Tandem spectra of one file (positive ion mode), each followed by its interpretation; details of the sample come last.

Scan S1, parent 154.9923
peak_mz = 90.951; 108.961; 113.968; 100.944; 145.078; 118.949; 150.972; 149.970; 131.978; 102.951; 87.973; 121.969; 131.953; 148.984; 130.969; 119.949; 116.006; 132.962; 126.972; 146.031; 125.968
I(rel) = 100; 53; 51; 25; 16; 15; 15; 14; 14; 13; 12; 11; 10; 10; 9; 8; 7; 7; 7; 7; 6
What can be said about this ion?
Likely inorganic or metal-containing ion. A better scan would help confirm this. Retention 9.5 min.

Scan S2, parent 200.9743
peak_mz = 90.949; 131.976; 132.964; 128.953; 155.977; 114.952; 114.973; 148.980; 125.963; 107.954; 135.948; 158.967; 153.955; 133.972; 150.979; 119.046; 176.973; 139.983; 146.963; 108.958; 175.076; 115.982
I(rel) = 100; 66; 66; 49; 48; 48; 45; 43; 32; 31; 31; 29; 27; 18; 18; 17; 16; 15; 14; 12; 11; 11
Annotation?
Likely inorganic or metal-containing ion. A better scan would help confirm this. Retention 9.5 min.

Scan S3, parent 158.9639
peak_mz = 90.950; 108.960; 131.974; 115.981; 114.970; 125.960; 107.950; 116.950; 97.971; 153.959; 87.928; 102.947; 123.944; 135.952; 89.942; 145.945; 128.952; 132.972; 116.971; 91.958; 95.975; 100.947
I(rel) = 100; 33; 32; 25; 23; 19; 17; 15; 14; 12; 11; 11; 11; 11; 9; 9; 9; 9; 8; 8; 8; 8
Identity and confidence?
Likely inorganic or metal-containing ion. A better scan would help confirm this. Retention 9.5 min.

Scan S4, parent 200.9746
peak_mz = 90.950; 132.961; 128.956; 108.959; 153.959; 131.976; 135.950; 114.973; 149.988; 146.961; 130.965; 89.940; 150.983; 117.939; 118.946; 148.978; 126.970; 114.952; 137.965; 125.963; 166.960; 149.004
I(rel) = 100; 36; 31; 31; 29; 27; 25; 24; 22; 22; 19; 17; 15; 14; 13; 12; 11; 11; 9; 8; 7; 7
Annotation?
Likely inorganic or metal-containing ion. A better scan would help confirm this. Retention 9.5 min.

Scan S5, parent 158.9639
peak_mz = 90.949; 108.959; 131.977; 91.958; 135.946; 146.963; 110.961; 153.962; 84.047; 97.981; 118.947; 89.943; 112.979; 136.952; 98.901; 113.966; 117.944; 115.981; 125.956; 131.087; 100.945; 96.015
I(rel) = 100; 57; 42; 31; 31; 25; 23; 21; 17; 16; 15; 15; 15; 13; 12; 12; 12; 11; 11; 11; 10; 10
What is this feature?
Likely inorganic or metal-containing ion. A better scan would help confirm this. Retention 9.5 min.

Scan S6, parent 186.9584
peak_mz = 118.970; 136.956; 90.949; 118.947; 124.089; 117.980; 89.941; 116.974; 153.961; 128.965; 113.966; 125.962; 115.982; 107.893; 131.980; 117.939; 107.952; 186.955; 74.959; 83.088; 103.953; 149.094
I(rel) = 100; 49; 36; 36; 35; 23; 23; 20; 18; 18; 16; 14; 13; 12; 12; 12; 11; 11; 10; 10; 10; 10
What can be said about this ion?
Likely inorganic or metal-containing ion. A better scan would help confirm this. Retention 9.5 min.

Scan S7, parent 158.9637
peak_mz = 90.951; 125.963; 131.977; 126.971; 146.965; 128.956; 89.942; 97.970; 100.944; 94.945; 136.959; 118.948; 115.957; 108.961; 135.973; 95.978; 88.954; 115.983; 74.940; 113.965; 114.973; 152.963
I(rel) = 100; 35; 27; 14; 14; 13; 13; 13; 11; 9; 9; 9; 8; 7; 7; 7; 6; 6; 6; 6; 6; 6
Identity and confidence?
Likely inorganic or metal-containing ion. A better scan would help confirm this. Retention 9.5 min.

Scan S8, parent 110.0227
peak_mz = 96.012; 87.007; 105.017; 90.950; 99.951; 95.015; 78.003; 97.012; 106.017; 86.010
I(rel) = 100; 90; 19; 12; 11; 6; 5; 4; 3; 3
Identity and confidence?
No confident match or formula. Retention 9.5 min.

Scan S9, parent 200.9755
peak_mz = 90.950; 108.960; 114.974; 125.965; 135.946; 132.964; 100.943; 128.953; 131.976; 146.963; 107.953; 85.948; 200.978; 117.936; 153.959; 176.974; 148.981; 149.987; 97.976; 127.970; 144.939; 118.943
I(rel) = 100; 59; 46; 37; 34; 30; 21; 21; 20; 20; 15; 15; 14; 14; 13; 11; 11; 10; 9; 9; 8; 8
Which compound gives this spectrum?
Likely inorganic or metal-containing ion. A better scan would help confirm this. Retention 9.6 min.

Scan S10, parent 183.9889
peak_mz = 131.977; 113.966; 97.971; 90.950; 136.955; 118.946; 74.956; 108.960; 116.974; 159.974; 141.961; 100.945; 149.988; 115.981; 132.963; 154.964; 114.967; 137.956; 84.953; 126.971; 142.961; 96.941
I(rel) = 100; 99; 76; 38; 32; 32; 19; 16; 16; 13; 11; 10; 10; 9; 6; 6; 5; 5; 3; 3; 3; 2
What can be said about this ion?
Likely inorganic or metal-containing ion. Retention 9.6 min.

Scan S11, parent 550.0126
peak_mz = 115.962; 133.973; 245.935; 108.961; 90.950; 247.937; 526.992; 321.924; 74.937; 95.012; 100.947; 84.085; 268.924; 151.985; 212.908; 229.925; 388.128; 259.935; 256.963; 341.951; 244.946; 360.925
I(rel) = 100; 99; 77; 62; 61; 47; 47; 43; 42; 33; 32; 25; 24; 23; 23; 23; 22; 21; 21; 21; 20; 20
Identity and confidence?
Unassigned. Retention 9.6 min.

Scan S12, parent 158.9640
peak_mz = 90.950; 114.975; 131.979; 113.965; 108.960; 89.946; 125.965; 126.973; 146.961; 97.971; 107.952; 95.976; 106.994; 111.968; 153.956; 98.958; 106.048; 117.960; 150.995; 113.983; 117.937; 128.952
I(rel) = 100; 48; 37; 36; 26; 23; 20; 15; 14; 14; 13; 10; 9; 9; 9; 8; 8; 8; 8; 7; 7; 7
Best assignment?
Likely inorganic or metal-containing ion. A better scan would help confirm this. Retention 9.6 min.

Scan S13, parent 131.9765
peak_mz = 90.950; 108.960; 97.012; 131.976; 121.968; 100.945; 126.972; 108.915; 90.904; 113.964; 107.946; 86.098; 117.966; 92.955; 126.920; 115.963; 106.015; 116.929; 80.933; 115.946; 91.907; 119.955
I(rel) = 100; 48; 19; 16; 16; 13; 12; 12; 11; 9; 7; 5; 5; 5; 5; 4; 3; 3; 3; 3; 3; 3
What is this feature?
Likely inorganic or metal-containing ion. Retention 9.6 min.

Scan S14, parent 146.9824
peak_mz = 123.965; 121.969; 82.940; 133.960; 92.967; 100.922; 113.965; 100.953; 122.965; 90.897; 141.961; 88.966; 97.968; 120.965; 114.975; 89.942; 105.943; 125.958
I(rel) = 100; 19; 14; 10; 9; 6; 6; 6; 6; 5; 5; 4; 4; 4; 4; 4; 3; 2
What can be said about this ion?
Likely inorganic or metal-containing ion. Retention 9.6 min.

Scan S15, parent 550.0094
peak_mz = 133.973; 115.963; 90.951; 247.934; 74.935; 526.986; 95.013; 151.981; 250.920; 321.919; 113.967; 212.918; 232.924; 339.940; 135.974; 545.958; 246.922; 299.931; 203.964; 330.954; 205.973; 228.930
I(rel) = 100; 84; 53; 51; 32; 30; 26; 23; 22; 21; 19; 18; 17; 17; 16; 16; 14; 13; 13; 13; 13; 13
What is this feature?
Unknown. Retention 9.6 min.

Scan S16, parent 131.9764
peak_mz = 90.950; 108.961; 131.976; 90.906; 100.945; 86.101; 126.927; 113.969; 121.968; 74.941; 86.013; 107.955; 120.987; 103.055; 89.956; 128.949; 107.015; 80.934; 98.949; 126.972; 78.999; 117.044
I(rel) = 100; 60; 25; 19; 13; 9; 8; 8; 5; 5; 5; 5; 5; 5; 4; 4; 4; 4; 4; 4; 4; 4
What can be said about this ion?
Likely inorganic or metal-containing ion. Retention 9.6 min.

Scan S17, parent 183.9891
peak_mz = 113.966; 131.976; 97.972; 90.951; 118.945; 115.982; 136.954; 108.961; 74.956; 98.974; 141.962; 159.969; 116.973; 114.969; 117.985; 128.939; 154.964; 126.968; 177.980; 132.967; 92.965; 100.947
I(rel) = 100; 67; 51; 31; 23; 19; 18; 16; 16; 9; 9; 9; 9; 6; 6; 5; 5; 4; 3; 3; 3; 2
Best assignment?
Likely inorganic or metal-containing ion. Retention 9.6 min.

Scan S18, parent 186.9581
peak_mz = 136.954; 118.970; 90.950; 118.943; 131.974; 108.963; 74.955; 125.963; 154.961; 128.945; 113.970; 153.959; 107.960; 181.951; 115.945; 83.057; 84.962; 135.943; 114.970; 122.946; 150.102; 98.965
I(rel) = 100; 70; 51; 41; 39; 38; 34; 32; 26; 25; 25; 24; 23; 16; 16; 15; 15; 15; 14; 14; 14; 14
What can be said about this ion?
Likely inorganic or metal-containing ion. A better scan would help confirm this. Retention 9.6 min.

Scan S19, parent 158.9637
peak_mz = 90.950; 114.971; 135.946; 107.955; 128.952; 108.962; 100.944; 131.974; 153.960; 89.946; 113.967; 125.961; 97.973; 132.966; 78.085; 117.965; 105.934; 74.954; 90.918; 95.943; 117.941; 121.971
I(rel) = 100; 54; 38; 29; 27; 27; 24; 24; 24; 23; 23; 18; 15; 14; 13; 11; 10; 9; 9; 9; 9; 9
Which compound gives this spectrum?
Likely inorganic or metal-containing ion. A better scan would help confirm this. Retention 9.6 min.

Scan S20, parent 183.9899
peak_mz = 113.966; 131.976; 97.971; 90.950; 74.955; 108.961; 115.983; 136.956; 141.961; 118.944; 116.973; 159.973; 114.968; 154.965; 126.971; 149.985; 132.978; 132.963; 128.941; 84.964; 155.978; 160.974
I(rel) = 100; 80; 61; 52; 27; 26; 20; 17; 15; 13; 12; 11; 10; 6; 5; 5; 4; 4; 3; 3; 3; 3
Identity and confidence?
Likely inorganic or metal-containing ion. Retention 9.6 min.

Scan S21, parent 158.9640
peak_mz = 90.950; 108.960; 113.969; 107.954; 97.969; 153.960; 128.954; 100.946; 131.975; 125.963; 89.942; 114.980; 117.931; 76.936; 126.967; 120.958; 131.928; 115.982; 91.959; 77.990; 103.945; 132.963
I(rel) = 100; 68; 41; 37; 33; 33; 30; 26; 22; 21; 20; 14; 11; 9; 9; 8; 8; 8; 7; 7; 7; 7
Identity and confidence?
Likely inorganic or metal-containing ion. Retention 9.7 min.

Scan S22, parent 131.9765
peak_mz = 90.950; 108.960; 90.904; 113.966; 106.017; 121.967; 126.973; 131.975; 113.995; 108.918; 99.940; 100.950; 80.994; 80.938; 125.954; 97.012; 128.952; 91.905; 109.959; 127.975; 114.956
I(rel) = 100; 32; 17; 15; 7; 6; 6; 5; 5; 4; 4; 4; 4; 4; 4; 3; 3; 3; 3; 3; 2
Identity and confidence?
Likely inorganic or metal-containing ion. Retention 9.7 min.

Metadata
Mass spectrometer: maXis
Run type: standard
Material: sulfamethazine, sulfadimethoxine, sulfachloropyridazine, coumarin-314, sulfamethizole, amitriptyline
Title: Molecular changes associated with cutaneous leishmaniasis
